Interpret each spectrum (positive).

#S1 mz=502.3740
502.3731/999 [precursor]
485.3473/546 [C27H49O7+ (loss of NH3)]
359.2041/186
291.2317/81
247.2059/60 [C17H27O+]
165.0898/53
133.0872/50
177.1091/33
88.1142/30
121.0628/28
209.1150/27
89.0609/25
335.2588/22
147.0800/20
315.1832/19
71.0893/14
85.1032/14
Annotation?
Likely formula C27H48O7 ([M+NH4]+, ion C27H52NO7+). This scan alone may not settle the call. (p = 0.90). Retention 1.5 min.
Ranked candidates for C27H48O7 [M+NH4]+: 0.29 CCCCCCC(C)(C)c1ccc(OCCOCCOCCOCCOCCOCCO)cc1; 0.10 CCCCCCCCCc1ccc(OCCOCCOCCOCCOCCOCCO)cc1; 0.03 CCC(C)CCC(CC)c1ccc(OCCOCCOCCOCCOCCOCCO)cc1; 0.58 something else

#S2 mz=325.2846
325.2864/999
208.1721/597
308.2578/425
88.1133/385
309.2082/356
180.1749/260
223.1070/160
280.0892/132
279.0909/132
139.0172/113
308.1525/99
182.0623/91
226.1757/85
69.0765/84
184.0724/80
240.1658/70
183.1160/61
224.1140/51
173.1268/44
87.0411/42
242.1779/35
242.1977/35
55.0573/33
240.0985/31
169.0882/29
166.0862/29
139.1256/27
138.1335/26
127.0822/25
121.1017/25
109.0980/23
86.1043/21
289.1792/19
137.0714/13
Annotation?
The ion is C19H37N2O2+. Retention 1.7 min.

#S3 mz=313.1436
149.0231/999 [C8H5O3+]
91.0547/709 [C7H7+]
313.1430/432 [precursor]
205.0848/232
239.0720/61 [C15H11O3+ (loss of C4H10O)]
268.8931/50
271.9355/45
295.0508/35
65.0400/29
192.9303/28
254.1549/22
252.9301/22
250.9497/22
What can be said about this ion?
Likely Benzyl butyl phthalate, CCCCOC(=O)c1ccccc1C(=O)OCc1ccccc1 or a close isomer (C19H20O4, [M+H]+). Class: Benzene and substituted derivatives. This scan alone may not settle the call. (p = 0.80). Retention 1.3 min.
Ranked candidates for C19H20O4 [M+H]+: 0.80 Benzyl butyl phthalate, CCCCOC(=O)c1ccccc1C(=O)OCc1ccccc1; 0.20 something else

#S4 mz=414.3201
88.1128/999
271.1531/391 [C14H23O5+]
397.2923/387
414.3179/386 [precursor]
102.1278/187
121.0614/81
165.0898/79
397.3286/65
302.1417/65
89.0641/57
353.9389/44
133.0879/38
74.0984/35
209.1192/34
85.0981/21
211.0760/20
What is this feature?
The ion is C23H44NO5+. This scan alone may not settle the call. (p = 0.92). Retention 1.6 min.

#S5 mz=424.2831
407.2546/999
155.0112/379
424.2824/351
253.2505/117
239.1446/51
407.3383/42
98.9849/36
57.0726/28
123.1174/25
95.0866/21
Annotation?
Formula candidates: C20H43NO6P+ (62% of fragment height). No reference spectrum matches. Retention 1.7 min.

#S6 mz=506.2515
489.2268/999 [C30H33O6+ (loss of NH3)]
105.0698/222 [C8H9+]
369.1714/162 [C22H25O5+]
506.2485/161
249.1116/127 [C14H17O4+]
383.1448/66
293.1080/61
119.0477/61
445.9179/42
77.0413/31
What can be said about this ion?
Tentative composition C30H36NO6+. (p = 0.57). Retention 1.4 min.

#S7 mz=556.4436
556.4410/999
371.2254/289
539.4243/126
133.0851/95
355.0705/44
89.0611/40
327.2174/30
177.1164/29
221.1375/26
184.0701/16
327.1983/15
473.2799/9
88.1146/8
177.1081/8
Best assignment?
The ion is C28H62NO9+. This scan alone may not settle the call. Retention 1.7 min.

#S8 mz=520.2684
503.2422/999 [C31H35O6+ (loss of NH3)]
520.2750/199 [precursor]
119.0857/137 [C9H11+]
105.0700/132 [C8H9+]
249.1121/118 [C14H17O4+]
383.1835/72
369.1689/62 [C22H25O5+]
263.1269/42 [C15H19O4+]
133.0644/34
397.1689/34
383.1463/27
119.0494/23
293.1028/21
Best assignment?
Tentative composition C31H38NO6+. (p = 0.58). Retention 1.6 min.

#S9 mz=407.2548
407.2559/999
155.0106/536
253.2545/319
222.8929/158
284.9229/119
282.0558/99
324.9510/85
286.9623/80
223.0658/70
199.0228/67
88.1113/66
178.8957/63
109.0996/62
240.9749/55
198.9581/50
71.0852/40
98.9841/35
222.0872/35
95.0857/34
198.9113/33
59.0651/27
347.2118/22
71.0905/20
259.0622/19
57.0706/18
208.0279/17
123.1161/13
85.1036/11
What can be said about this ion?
Tentative composition C20H40O6P+. Retention 1.8 min.

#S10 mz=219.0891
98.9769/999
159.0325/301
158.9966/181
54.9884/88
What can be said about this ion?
Reads as metal adduct ion. (p = 0.71). Retention 1.3 min.

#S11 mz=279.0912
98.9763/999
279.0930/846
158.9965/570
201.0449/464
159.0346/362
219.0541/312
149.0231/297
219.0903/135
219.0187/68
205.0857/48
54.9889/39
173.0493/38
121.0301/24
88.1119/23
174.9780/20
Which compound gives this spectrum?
Reads as metal adduct ion. (p = 0.56). Retention 1.3 min.

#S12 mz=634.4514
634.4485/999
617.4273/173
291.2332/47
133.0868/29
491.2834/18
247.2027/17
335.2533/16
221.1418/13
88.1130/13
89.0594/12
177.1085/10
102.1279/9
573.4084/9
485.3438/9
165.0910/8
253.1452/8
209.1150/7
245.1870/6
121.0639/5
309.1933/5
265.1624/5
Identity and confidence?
Precursor loses NH3 to 617.4273. Small ions: 133.0868 C6H13O3+, 102.1279 C6H16N+, 89.0594 C4H9O2+, 88.1130 C5H14N+. No formula scored well. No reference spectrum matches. Retention 1.3 min.

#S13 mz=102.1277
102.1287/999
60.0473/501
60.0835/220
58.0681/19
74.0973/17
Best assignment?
Tentative composition C6H16N+. Retention 1.4 min.

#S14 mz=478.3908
88.1123/999 [C5H14N+]
478.3914/535 [precursor]
371.1020/181
461.2793/145
308.1446/59
418.0127/46
88.0757/32
Which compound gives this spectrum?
The ion is C29H52NO4+. This scan alone may not settle the call. (p = 0.91). Retention 1.4 min.

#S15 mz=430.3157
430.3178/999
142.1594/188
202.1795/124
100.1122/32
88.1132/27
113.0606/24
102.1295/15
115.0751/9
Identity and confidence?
Formula candidates: C23H44NO6+ (92% of fragment height). Top candidate: [M+H]+ of C23H43NO6. Under C23H44NO6+: fragments: 202.1795 C11H24NO2+, 142.1594 C9H20N+, 115.0751 C6H11O2+, 113.0606 C6H9O2+, 100.1122 C6H14N+, 88.1132 C5H14N+. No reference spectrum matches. Retention 1.3 min.

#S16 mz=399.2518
399.2508/999 [precursor]
299.1618/255 [C12H28O6P+ (*OP(=O)(OCCOCCCC)OCCOCCCC)]
338.9664/184
199.0724/169 [C6H16O5P+]
256.9631/80
143.0094/24
101.0962/18 [C6H13O+ (*CCOCCCC)]
57.0735/16
59.0636/11
180.9764/11
88.1123/10
98.9838/8
381.3094/8
232.9373/8
83.0863/6
What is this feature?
[M+H]+ of C18H39O7P, probably Tri(butoxyethyl)phosphate, CCCCOCCOP(=O)(OCCOCCCC)OCCOCCCC. (p = 0.80). Retention 1.5 min.
Ranked candidates for C18H39O7P [M+H]+: 0.80 Tri(butoxyethyl)phosphate, CCCCOCCOP(=O)(OCCOCCCC)OCCOCCCC; 0.20 something else

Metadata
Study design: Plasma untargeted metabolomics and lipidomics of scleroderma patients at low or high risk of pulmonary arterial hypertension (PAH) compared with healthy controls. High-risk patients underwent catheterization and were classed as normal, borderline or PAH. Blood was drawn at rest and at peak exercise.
Material: lipid standards
Method: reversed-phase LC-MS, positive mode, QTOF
Run type: standard
Study: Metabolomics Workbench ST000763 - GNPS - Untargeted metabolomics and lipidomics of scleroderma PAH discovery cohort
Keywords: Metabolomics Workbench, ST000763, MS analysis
